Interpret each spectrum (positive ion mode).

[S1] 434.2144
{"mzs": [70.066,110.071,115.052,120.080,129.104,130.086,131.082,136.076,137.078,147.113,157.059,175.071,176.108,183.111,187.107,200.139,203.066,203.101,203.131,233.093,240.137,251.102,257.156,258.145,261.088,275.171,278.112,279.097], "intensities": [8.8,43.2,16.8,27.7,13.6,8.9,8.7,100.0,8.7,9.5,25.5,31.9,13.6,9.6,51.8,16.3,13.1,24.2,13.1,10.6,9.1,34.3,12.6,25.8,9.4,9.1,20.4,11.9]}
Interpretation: Small ions: 110.071 C5H8N3+. Possible markers: 110.071 (histidine immonium). It comes off at 104 s.

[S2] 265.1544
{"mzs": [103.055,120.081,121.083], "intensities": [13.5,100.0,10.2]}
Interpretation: Likely Phenylalanylvaline, CC(C)C(NC(=O)C(N)Cc1ccccc1)C(=O)O or a close isomer (C14H20N2O3, [M+H]+). It comes off at 104 s.
Chance of each structure for C14H20N2O3 [M+H]+: Phenylalanylvaline, CC(C)C(NC(=O)C(N)Cc1ccccc1)C(=O)O: 78% | not listed: 22%

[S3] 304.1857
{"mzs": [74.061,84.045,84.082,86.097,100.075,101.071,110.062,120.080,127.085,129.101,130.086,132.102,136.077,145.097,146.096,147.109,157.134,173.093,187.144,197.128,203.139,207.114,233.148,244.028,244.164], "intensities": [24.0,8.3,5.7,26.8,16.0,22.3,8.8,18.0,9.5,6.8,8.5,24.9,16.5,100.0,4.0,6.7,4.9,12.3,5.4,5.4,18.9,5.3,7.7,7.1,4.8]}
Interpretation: Main product ions: 145.097 C6H13N2O2+, 132.102 C6H14NO2+, 86.097 C5H12N+. Likely formula C13H25N3O5 ([M+H]+, ion C13H26N3O5+). It comes off at 69 s.
Chance of each structure for C13H25N3O5 [M+H]+: Thr-Ala-Leu, CC(C)CC(NC(=O)C(C)NC(=O)C(N)C(C)O)C(=O)O: 10% | Thr-Ala-Ile, CCC(C)C(NC(=O)C(C)NC(=O)C(N)C(C)O)C(=O)O: 10% | not listed: 80%

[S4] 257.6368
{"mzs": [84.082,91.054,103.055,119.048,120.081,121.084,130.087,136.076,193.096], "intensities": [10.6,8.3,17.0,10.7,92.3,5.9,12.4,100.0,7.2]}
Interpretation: Unassigned. It comes off at 110 s.

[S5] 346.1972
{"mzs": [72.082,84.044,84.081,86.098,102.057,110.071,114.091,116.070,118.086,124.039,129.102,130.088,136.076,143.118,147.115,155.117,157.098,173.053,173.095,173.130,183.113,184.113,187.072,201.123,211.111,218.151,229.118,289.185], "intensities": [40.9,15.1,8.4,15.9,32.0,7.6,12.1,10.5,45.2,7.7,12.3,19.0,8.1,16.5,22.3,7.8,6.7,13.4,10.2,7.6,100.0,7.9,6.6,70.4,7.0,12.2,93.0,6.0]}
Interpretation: Precursor loses C8H13NO5 to 143.118. Main product ions: 229.118 C10H17N2O4+, 201.123 C9H17N2O3+, 183.113 C9H15N2O2+, 118.086 C5H12NO2+. [M+H]+ of C15H27N3O6; a weak lead is Glu-Val-Val, CC(C)C(NC(=O)C(NC(=O)C(N)CCC(=O)O)C(C)C)C(=O)O or something close to it. It comes off at 95 s.
Chance of each structure for C15H27N3O6 [M+H]+: Glu-Val-Val, CC(C)C(NC(=O)C(NC(=O)C(N)CCC(=O)O)C(C)C)C(=O)O: 37% | not listed: 63%

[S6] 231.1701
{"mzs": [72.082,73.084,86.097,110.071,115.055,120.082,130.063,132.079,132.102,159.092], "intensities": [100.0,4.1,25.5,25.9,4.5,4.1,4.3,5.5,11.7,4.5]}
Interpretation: Ion formula C11H23N2O3+; adduct and structure open. This scan alone may not settle the call. It comes off at 75 s.

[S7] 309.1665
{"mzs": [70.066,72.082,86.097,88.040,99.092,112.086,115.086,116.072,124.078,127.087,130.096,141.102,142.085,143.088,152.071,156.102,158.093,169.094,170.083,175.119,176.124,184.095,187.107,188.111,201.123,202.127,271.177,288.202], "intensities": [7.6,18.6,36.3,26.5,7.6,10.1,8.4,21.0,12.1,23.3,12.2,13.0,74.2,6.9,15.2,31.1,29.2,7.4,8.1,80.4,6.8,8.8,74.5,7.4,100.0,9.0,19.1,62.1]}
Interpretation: Tentative composition C12H25N2O7+. The call may need more than this one scan. It comes off at 102 s.
Chance of each structure for C12H24N2O7 [M+H]+: fructosyl-lysine, NC(CCCCNCC(=O)C(O)C(O)C(O)CO)C(=O)O: 40% | not listed: 60%

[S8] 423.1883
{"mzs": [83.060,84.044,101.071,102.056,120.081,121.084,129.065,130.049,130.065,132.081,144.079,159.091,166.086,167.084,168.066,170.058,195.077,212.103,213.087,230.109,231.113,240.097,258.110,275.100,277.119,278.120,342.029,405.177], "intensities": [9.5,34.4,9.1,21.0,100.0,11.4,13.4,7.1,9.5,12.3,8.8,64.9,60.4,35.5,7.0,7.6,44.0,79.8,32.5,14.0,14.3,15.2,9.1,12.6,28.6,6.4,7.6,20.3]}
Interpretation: Precursor loses H2O to 405.177. Peaks explained: 213.087 C9H13N2O4+, 212.103 C9H14N3O3+, 195.077 C9H11N2O3+, 166.086 C9H12NO2+, 159.091 C10H11N2+, 84.044 C4H6NO+. Likely formula C19H26N4O7 ([M+H]+, ion C19H27N4O7+). It comes off at 98 s.
Chance of each structure for C19H26N4O7 [M+H]+: Glu-Gln-Phe, NC(=O)CCC(NC(=O)C(N)CCC(=O)O)C(=O)NC(Cc1ccccc1)C(=O)O: 15% | Gln-Glu-Phe, NC(=O)CCC(N)C(=O)NC(CCC(=O)O)C(=O)NC(Cc1ccccc1)C(=O)O: 9% | not listed: 76%

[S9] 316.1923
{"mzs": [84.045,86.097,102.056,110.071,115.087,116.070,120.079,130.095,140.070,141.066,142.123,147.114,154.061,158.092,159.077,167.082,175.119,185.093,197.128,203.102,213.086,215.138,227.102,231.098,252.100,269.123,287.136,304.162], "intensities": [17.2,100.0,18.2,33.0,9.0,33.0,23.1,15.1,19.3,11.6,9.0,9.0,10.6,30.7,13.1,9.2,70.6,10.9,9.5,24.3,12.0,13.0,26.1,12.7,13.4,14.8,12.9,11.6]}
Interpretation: Small ions: 140.070 C7H10NO2+, 116.070 C5H10NO2+, 115.087 C5H11N2O+, 110.071 C5H8N3+, 86.097 C5H12N+. Possible markers: 110.071 (histidine immonium), 86.097 (leucine or isoleucine immonium). It comes off at 79 s.

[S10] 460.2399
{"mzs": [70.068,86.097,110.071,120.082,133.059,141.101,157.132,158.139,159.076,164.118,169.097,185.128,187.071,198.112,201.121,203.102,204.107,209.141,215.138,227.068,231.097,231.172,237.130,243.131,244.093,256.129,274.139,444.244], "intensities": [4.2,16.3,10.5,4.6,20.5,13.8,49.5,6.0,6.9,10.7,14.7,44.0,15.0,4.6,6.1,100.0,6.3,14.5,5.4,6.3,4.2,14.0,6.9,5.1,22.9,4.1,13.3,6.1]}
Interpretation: Likely formula C19H33N5O8 ([M+H]+, ion C19H34N5O8+). This scan alone may not settle the call. It comes off at 76 s.

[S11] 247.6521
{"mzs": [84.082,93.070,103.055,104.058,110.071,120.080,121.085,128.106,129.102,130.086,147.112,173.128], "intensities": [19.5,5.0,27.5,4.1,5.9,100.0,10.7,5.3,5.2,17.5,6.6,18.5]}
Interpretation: Not annotated. It comes off at 94 s.

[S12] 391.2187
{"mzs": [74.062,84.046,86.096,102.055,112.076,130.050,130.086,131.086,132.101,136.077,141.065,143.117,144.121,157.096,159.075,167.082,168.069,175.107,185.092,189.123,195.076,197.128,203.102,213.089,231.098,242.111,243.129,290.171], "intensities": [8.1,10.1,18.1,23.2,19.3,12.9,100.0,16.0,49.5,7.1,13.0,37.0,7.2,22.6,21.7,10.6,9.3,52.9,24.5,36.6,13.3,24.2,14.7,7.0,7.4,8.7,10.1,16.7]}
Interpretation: Fragment formulas: 189.123 C8H17N2O3+, 175.107 C7H15N2O3+, 132.101 C6H14NO2+, 130.086 C6H12NO2+. Tentative composition C16H31N4O7+. It comes off at 75 s.
Chance of each structure for C16H30N4O7 [M+H]+: CC(C)CC(NC(=O)CNC(=O)C(NC(=O)C(N)C(C)O)C(C)O)C(=O)O (in silico): 8% | CCC(C)C(NC(=O)CNC(=O)C(NC(=O)C(N)C(C)O)C(C)O)C(=O)O (in silico): 5% | not listed: 87%

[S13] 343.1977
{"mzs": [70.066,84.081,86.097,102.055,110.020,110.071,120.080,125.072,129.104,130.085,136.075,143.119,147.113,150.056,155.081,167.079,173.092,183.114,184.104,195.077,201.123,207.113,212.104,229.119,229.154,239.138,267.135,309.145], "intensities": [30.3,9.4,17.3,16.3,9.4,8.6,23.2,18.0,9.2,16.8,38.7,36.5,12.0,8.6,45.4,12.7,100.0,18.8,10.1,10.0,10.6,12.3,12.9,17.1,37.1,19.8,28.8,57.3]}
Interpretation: Likely formula C15H26N4O5 ([M+H]+, ion C15H27N4O5+). This scan alone may not settle the call. It comes off at 92 s.

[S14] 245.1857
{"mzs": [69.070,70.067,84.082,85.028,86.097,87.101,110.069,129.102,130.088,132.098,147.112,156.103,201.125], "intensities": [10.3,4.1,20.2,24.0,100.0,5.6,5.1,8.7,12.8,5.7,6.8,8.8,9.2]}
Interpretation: Likely formula C12H24N2O3 ([M+H]+, ion C12H25N2O3+). Likely class: Carboxylic acids and derivatives. This scan alone may not settle the call. It comes off at 113 s.

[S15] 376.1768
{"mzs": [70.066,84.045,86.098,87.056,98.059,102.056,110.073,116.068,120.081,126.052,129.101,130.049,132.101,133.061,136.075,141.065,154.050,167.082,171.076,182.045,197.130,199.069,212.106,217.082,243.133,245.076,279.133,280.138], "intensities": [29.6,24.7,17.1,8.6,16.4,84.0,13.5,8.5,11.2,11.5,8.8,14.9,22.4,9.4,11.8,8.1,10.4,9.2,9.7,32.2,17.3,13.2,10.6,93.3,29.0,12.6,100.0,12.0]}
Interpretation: Small ions: 171.076 C7H11N2O3+, 154.050 C7H8NO3+, 141.065 C6H9N2O2+, 130.049 C5H8NO3+, 84.045 C4H6NO+. Possible markers: 84.045 (glutamate or glutamine fragment). It comes off at 74 s.

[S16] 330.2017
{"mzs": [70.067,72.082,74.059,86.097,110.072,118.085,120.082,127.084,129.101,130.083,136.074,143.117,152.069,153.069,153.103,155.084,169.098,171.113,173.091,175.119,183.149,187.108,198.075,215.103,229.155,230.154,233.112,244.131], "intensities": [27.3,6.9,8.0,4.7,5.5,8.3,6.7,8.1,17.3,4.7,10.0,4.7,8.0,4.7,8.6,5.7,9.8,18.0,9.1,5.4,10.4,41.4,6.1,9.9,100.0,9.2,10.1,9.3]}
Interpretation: Likely formula C15H27N3O5 ([M+H]+, ion C15H28N3O5+). It comes off at 81 s.
Chance of each structure for C15H27N3O5 [M+H]+: Thr-Pro-Ile, CCC(C)C(NC(=O)C1CCCN1C(=O)C(N)C(C)O)C(=O)O: 30% | Thr-Pro-Leu, CC(C)CC(NC(=O)C1CCCN1C(=O)C(N)C(C)O)C(=O)O: 6% | not listed: 64%

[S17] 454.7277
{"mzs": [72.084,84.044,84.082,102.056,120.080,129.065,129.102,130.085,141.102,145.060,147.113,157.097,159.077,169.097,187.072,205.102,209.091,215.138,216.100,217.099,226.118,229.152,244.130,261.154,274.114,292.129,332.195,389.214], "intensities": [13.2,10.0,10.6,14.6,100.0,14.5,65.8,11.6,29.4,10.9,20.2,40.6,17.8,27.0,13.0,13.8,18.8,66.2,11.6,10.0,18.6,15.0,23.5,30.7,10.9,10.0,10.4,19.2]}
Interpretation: Small ions: 141.102 C7H13N2O+, 84.044 C4H6NO+. It comes off at 115 s.

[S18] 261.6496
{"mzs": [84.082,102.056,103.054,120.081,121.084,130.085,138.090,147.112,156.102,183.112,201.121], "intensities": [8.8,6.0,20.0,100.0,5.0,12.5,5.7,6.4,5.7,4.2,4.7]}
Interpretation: Unknown. It comes off at 105 s.

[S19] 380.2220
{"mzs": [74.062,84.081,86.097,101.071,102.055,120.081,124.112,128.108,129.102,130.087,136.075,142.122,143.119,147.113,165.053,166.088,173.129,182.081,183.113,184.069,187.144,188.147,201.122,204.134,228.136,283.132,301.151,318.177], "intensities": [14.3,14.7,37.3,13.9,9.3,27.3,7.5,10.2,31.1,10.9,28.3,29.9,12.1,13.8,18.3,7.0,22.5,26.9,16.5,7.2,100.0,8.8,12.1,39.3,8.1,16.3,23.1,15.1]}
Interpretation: Small ions: 142.122 C8H16NO+, 130.087 C6H12NO2+, 124.112 C8H14N+, 102.055 C4H8NO2+, 101.071 C4H9N2O+, 86.097 C5H12N+, 84.081 C5H10N+. Possible markers: 86.097 (leucine or isoleucine immonium). Ranked ion formulas (unconfirmed): C16H34N3O5S+, score 0.09. It comes off at 89 s.

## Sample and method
Sample origin: Mus musculus
Acquired on: impact
Method: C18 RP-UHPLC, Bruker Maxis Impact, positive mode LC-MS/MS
Keywords: GNPS, Metabolomics, mus musculus
Accession: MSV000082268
